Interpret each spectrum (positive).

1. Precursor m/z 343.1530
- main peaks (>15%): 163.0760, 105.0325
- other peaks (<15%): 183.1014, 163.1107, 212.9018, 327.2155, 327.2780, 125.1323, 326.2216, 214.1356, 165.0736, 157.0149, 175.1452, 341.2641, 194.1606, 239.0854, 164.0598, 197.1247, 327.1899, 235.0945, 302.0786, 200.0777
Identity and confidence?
Tentatively Di(propylene glycol) dibenzoate, CC(COCC(C)OC(=O)c1ccccc1)OC(=O)c1ccccc1 (C20H22O5, [M+H]+). (p = 0.54). Elutes at 135 s.
Candidates for C20H22O5 [M+H]+, with the chance of each: Di(propylene glycol) dibenzoate, CC(COCC(C)OC(=O)c1ccccc1)OC(=O)c1ccccc1 (54%) | 2-(2-benzoyloxypropoxy)propyl benzoate, CC(COC(=O)c1ccccc1)OCC(C)OC(=O)c1ccccc1 (8%) | 3-(3-benzoyloxypropoxy)propyl benzoate, O=C(OCCCOCCCOC(=O)c1ccccc1)c1ccccc1 (6%) | other (32%)
Assigned peaks: 105.0325 C7H5O+ | 125.1323 C9H17+ | 163.0760 C10H11O2+ | 163.1107 C11H15O+ | 183.1014 C10H15O3+ | 235.0945 C13H15O4+ | 239.0854 C19H11+

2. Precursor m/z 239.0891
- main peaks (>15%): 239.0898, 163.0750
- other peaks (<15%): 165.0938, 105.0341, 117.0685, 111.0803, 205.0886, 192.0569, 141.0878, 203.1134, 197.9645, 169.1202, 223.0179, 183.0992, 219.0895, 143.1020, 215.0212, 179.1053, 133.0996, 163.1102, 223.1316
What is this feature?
Tentative composition C10H16NaO5+. This ion alone may not settle the call. (p = 0.52). Elutes at 146 s.
Assigned peaks: 105.0341 C7H5O+ | 111.0803 C7H11O+ | 141.0878 C6H14NaO2+ (C4H2O3 lost) | 163.0750 C10H11O2+ (H5NaO3 lost) | 183.0992 C8H16NaO3+ (C2O2 lost) | 239.0898 C10H16NaO5+ precursor

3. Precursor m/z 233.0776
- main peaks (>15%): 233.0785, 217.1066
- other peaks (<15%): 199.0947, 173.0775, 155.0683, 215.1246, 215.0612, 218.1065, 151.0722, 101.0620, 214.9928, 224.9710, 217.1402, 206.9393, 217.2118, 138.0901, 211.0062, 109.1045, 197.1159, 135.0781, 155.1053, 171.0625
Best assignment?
Tentative composition C11H14NaO4+. This ion alone may not settle the call. Elutes at 74 s.

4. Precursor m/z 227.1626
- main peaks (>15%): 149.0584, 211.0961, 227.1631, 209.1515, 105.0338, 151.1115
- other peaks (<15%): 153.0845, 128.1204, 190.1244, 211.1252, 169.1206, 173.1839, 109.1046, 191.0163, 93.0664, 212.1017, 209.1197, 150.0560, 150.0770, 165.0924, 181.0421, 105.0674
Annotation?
Tentative composition C13H23O3+. A better scan would help confirm this. Some main peaks are unassigned, so the spectrum may be mixed. Elutes at 67 s.

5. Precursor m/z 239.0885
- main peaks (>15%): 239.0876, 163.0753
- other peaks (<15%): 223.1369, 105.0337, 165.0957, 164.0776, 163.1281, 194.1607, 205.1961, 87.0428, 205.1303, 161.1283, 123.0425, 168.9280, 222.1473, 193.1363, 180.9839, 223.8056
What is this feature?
Tentative composition C10H16NaO5+. This ion alone may not settle the call. (p = 0.69). Elutes at 54 s.
Assigned peaks: 87.0428 C4H7O2+ | 105.0337 C7H5O+ | 123.0425 C5H8NaO2+ | 163.0753 C10H11O2+ (H5NaO3 lost) | 239.0876 C10H16NaO5+ precursor

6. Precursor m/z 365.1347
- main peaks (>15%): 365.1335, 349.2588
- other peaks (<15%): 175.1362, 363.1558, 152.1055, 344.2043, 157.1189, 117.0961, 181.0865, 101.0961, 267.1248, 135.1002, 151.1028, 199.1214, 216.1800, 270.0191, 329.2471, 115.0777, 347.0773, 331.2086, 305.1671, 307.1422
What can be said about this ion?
Tentative composition C20H22NaO5+. This ion alone may not settle the call. Elutes at 147 s.

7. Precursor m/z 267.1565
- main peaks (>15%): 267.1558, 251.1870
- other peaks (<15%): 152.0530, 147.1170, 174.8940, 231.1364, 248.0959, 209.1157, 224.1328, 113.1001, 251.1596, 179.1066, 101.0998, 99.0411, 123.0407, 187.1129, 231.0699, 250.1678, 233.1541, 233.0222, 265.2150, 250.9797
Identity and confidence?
Neutral losses: 2 H2O to 231.1364. Elutes at 54 s.

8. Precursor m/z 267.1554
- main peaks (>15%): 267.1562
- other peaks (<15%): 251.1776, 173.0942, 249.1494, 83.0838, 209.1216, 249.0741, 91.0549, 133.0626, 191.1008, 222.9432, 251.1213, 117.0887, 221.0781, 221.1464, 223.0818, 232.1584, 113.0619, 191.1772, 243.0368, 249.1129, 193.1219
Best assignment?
Tentative composition C13H24NaO4+. The call may need more than this one scan. Elutes at 106 s.

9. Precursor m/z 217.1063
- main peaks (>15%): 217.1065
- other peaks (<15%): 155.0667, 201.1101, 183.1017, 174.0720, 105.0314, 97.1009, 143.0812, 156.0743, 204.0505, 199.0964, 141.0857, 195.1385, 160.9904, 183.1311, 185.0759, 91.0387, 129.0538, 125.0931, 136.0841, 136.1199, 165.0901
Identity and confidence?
Tentative composition C10H17O5+. This ion alone may not settle the call. Elutes at 106 s.

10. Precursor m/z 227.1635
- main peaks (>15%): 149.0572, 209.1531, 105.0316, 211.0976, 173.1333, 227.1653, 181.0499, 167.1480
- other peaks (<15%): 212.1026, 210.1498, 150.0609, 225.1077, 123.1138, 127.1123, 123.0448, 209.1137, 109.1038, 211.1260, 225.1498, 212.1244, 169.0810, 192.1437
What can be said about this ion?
Tentative composition C13H23O3+. Some main peaks are unassigned, so the spectrum may be mixed. Elutes at 89 s.

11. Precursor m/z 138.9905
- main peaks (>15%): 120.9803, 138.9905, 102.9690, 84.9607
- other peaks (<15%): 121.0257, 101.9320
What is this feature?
Reads as calcium adduct ion (CaCH7O5+). A better scan would help confirm this. (p = 0.50). Elutes at 76 s.

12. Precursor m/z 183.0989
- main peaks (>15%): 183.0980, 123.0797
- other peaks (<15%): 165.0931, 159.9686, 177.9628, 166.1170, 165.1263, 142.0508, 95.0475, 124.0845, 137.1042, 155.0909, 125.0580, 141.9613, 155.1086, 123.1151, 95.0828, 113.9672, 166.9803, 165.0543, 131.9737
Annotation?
Tentative composition C6H11N6O+. Elutes at 143 s.

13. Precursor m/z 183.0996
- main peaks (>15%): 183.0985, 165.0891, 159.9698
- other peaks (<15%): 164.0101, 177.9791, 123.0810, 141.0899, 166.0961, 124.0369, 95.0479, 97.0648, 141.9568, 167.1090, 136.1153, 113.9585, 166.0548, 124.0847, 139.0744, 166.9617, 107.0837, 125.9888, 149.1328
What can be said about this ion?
Neutral losses: H2O to 165.0891, C2H2O to 141.0899. Elutes at 57 s.

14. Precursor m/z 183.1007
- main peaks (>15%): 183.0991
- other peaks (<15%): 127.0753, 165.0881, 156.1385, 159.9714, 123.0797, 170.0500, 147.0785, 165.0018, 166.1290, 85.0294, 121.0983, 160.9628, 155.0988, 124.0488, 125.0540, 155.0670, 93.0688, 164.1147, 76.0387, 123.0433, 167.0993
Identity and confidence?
Neutral losses: 2 H2O to 147.0785, C2H4O2 to 123.0797. Small ions: 85.0294 C4H5O2+. Elutes at 118 s.

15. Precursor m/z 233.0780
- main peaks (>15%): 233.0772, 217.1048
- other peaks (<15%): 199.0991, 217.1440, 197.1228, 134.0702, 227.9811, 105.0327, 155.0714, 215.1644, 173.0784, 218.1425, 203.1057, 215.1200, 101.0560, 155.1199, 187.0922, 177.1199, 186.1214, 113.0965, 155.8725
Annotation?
Tentative composition C11H14NaO4+. This ion alone may not settle the call. Elutes at 138 s.

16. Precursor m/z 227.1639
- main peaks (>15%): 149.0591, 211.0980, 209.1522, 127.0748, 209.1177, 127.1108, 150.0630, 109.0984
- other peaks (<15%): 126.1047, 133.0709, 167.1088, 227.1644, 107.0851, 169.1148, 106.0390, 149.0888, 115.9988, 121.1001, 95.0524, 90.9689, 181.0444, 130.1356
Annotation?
Likely formula C13H22O3 ([M+H]+, ion C13H23O3+). Some main peaks are unassigned, so the spectrum may be mixed. Elutes at 137 s.

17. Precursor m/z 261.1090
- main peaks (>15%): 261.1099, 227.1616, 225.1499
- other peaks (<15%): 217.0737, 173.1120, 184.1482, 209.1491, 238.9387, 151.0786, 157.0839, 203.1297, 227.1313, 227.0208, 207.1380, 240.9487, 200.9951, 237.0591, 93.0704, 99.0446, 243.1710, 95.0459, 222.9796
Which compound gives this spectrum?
Tentative composition C13H18NaO4+. This ion alone may not settle the call. Elutes at 63 s.

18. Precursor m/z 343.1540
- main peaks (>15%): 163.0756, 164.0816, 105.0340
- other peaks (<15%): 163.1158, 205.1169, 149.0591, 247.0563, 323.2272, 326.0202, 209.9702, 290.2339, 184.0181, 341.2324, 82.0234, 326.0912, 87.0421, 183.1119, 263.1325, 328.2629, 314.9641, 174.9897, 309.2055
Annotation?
Likely Di(propylene glycol) dibenzoate, CC(COCC(C)OC(=O)c1ccccc1)OC(=O)c1ccccc1 or a close isomer (C20H22O5, [M+H]+). (p = 0.74). Elutes at 77 s.
Candidates for C20H22O5 [M+H]+, with the chance of each: Di(propylene glycol) dibenzoate, CC(COCC(C)OC(=O)c1ccccc1)OC(=O)c1ccccc1 (43%) | 2-(2-benzoyloxypropoxy)propyl benzoate, CC(COC(=O)c1ccccc1)OCC(C)OC(=O)c1ccccc1 (3%) | other (54%)
Assigned peaks: 105.0340 C7H5O+ | 149.0591 C9H9O2+ | 163.0756 C10H11O2+

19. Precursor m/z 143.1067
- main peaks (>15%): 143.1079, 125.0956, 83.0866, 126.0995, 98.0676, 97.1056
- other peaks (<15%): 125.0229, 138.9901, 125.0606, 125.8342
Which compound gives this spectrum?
The ion is C8H15O2+. A better scan would help confirm this. Elutes at 80 s.

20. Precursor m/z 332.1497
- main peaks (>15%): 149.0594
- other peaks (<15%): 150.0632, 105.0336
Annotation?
[M+NH4]+ of C18H18O5, probably Diethylene glycol dibenzoate, O=C(OCCOCCOC(=O)c1ccccc1)c1ccccc1. (p = 0.76). Elutes at 96 s.
Candidates for C18H18O5 [M+NH4]+, with the chance of each: Diethylene glycol dibenzoate, O=C(OCCOCCOC(=O)c1ccccc1)c1ccccc1 (76%) | other (24%)
Assigned peaks: 105.0336 C7H5O+ benzoyl | 149.0594 C9H9O2+ (piece *CCOC(=O)c1ccccc1)

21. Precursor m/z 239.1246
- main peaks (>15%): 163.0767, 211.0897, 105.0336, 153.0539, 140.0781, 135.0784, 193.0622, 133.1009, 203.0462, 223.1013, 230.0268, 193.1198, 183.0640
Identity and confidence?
Tentative composition C11H20NaO4+. Elutes at 147 s.

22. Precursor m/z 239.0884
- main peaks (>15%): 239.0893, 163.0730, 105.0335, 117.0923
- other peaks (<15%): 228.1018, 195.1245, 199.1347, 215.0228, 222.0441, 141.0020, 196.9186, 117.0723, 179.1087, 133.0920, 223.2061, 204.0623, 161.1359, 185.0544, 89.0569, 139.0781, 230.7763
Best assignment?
Tentative composition C10H16NaO5+. This ion alone may not settle the call. Elutes at 100 s.

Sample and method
Acquired on: maXis
Sample: run type: blank
Dataset: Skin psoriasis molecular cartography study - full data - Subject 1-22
Keywords: Skin, Psoriasis
Repository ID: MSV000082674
